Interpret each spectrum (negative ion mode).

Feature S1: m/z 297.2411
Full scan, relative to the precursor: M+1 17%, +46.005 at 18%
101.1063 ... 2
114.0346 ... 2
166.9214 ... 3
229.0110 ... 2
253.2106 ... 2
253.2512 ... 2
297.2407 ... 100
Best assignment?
Tentative composition C18H33O3-. A better scan would help confirm this. Eluted at 131 s. Collision energy 25.

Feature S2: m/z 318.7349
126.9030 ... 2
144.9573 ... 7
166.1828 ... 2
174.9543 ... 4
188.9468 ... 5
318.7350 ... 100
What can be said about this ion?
Reads as inorganic or metal-containing ion. Estimated probability 0.80. Eluted at 132 s. Collision energy 25.

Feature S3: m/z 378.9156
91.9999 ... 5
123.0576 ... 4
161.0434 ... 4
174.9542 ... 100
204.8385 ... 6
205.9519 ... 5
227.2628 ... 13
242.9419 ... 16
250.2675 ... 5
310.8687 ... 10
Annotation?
Reads as inorganic or metal-containing ion. Estimated probability 0.80. Eluted at 132 s. Collision energy 25.

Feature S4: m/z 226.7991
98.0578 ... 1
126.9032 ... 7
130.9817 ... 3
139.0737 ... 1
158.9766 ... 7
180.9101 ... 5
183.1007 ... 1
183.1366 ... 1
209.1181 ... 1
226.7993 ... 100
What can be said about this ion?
Reads as inorganic or metal-containing ion. Estimated probability 0.80. The spectrum may be mixed. Eluted at 133 s. Collision energy 25.

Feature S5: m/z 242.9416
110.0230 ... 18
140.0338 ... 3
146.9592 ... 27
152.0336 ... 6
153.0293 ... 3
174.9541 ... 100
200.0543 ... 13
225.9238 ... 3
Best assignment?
Reads as inorganic or metal-containing ion. Estimated probability 0.80. The spectrum may be mixed. Eluted at 133 s. Collision energy 25.

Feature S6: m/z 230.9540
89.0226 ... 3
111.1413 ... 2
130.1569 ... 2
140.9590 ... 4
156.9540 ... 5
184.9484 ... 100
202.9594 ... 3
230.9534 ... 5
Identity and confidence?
Reads as inorganic or metal-containing ion. Estimated probability 0.80. Eluted at 133 s. Collision energy 25.

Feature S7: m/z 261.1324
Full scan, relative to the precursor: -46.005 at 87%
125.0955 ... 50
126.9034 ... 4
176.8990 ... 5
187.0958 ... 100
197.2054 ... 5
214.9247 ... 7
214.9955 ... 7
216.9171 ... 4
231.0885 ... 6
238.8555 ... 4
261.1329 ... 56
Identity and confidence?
Tentative composition C12H21O6-. A better scan would help confirm this. Estimated probability 0.70. Eluted at 133 s. Collision energy 25.
Peak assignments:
- 261.1329: C12H21O6- precursor
- 187.0958: C9H15O4- loss of C3H6O2
- 125.0955: C8H13O- loss of C4H8O5

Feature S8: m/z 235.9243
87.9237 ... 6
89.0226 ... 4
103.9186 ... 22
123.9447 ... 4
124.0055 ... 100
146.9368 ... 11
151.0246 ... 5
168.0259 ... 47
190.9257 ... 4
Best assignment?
Reads as inorganic or metal-containing ion. A better scan would help confirm this. Estimated probability 0.78. Eluted at 133 s. Collision energy 25.

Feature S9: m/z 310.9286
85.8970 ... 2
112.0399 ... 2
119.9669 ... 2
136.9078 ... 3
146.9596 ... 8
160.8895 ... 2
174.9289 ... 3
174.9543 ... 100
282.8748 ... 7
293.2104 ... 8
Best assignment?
Reads as inorganic or metal-containing ion. Estimated probability 0.80. The spectrum may be mixed. Eluted at 133 s. Collision energy 25.

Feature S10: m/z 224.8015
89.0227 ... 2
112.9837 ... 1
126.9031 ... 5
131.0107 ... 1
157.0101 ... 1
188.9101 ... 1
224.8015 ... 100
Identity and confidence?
Reads as inorganic or metal-containing ion. A better scan would help confirm this. Estimated probability 0.78. Eluted at 134 s. Collision energy 25.

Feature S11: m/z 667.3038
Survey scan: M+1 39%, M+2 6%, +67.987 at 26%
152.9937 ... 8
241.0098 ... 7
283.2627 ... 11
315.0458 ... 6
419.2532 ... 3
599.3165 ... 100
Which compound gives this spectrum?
Likely the lipid LPI 18:0 (C27H53O12P, [M-H+HCOONa]-). This ion alone may not settle the call. Estimated probability 0.79. Eluted at 134 s. Collision energy 25.
Peak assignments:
- 599.3165: C27H52O12P- loss of CHNaO2
- 283.2627: C18H35O2-

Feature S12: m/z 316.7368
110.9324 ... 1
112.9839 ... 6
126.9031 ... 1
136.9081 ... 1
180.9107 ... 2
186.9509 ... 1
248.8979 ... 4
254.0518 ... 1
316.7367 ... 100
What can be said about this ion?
Reads as inorganic or metal-containing ion. Estimated probability 0.80. Eluted at 135 s. Collision energy 25.

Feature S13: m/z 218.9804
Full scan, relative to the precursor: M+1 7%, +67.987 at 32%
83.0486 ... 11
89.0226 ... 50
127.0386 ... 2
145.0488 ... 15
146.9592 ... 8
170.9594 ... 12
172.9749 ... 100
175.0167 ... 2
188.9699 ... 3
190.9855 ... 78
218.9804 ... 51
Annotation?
Reads as inorganic or metal-containing ion. Estimated probability 0.80. Eluted at 135 s. Collision energy 25.

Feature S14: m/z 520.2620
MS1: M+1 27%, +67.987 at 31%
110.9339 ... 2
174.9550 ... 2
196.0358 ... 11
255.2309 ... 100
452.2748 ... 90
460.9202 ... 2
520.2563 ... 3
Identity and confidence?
A weak lead: LPE 16:0, C21H44NO7P, [M-H+HCOONa]-. This ion alone may not settle the call. Estimated probability 0.51. Eluted at 136 s. Collision energy 25.
Peak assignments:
- 520.2563: C22H44NNaO9P- precursor
- 452.2748: C21H43NO7P- loss of CHNaO2
- 255.2309: C16H31O2-

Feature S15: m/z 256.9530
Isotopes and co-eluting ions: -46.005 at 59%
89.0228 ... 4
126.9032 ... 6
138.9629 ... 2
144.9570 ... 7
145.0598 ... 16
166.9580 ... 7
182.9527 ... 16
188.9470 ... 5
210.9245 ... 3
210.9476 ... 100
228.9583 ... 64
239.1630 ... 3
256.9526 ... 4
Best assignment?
Reads as inorganic or metal-containing ion. Estimated probability 0.80. Eluted at 136 s. Collision energy 25.

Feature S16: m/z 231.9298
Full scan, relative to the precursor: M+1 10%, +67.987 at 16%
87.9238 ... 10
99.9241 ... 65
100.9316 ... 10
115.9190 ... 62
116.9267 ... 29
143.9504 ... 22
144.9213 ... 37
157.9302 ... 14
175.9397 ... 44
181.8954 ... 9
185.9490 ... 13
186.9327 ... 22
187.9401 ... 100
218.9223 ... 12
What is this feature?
Reads as inorganic or metal-containing ion. Estimated probability 0.80. Eluted at 136 s. Collision energy 25.

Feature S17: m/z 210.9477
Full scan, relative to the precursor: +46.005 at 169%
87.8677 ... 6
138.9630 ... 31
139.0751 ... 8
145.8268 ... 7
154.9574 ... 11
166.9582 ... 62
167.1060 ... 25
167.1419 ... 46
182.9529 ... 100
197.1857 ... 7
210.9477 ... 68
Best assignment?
Reads as inorganic or metal-containing ion. Estimated probability 0.80. Eluted at 136 s. Collision energy 25.

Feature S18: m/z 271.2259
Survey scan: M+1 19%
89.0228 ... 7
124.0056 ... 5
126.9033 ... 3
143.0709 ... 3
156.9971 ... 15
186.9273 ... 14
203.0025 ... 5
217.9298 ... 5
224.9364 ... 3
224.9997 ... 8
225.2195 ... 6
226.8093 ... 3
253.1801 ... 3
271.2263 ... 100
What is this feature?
Composition C16H31O3-; not identified further. A better scan would help confirm this. Eluted at 137 s. Collision energy 25.

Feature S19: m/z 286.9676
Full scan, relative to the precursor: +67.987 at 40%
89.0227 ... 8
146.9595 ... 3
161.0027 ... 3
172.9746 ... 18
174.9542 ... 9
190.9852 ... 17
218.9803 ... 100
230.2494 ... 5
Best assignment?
Reads as inorganic or metal-containing ion. Estimated probability 0.80. Eluted at 137 s. Collision energy 25.

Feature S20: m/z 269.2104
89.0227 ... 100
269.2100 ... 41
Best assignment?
Composition C16H29O3-; not identified further. A better scan would help confirm this. Much of the strong signal is not assigned to this ion. The spectrum may be mixed. Eluted at 137 s. Collision energy 25.

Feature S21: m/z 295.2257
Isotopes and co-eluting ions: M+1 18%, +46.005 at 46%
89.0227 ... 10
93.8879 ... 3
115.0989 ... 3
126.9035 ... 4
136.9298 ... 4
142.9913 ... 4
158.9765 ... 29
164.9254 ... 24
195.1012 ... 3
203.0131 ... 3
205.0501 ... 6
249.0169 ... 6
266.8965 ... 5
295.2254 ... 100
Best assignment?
Composition C18H31O3-; not identified further. A better scan would help confirm this. Eluted at 138 s. Collision energy 25.

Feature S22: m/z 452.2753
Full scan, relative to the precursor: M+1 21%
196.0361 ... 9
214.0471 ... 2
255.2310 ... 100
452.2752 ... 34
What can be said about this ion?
Likely the lipid LPE 16:0 (C21H44NO7P, [M-H]-). Estimated probability 0.77. Eluted at 138 s. Collision energy 25.
Peak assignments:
- 452.2752: C21H43NO7P- precursor
- 255.2310: C16H31O2- loss of C5H12NO5P
- 196.0361: C5H11NO5P-

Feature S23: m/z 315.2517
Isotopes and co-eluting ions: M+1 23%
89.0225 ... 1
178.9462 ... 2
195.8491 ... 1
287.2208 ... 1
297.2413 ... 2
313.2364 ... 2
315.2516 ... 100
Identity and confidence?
Likely formula C18H36O4 ([M-H]-, ion C18H35O4-). Eluted at 138 s. Collision energy 25.

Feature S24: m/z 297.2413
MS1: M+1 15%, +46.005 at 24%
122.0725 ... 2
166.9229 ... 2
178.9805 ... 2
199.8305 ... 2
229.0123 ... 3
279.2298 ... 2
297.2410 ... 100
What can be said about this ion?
Composition C18H33O3-; not identified further. A better scan would help confirm this. Eluted at 138 s. Collision energy 25.

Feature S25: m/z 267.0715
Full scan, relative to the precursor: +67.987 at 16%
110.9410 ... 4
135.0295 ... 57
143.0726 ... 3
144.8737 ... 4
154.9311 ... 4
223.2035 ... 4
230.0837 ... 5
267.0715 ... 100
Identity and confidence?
Likely Inosine, O=c1nc[nH]c2c1ncn2C1OC(CO)C(O)C1O (C10H12N4O5, [M-H]-). Likely class: Purine nucleosides. Estimated probability 0.90. Eluted at 139 s. Collision energy 25.
Structure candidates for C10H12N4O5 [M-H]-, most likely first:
- Inosine, O=c1nc[nH]c2c1ncn2C1OC(CO)C(O)C1O (90%)
- not listed (10%)

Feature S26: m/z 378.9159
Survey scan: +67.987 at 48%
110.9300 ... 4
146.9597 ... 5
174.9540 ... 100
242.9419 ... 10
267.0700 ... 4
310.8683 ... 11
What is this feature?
Reads as inorganic or metal-containing ion. Estimated probability 0.80. Eluted at 140 s. Collision energy 25.

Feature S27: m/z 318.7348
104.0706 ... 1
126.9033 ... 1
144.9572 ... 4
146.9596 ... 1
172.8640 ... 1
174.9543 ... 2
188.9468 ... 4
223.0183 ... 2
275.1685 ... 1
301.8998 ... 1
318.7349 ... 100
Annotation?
Reads as inorganic or metal-containing ion. Estimated probability 0.80. Eluted at 140 s. Collision energy 25.

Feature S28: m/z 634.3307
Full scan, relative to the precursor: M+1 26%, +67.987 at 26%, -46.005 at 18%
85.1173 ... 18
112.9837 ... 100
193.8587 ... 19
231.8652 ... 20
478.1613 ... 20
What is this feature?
Tentative composition C30H53NO11P-. This ion alone may not settle the call. Much of the strong signal is not assigned to this ion. Eluted at 140 s. Collision energy 25.

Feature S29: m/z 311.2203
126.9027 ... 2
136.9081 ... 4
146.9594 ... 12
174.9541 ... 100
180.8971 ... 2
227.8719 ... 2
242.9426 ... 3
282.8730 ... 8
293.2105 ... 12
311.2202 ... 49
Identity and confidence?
Tentative composition C18H31O4-. Much of the strong signal is not assigned to this ion. The spectrum may be mixed. Eluted at 140 s. Collision energy 25.

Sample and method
Source: Mus musculus
Instrument: Thermo Q Exactive Plus Orbitrap
Time: 16 weeks
Treatment: high-fat diet
Material: liver
Genotype: LBP overexpression knock-in (LBP KI/KI)
Method: negative mode, reversed phase C18
This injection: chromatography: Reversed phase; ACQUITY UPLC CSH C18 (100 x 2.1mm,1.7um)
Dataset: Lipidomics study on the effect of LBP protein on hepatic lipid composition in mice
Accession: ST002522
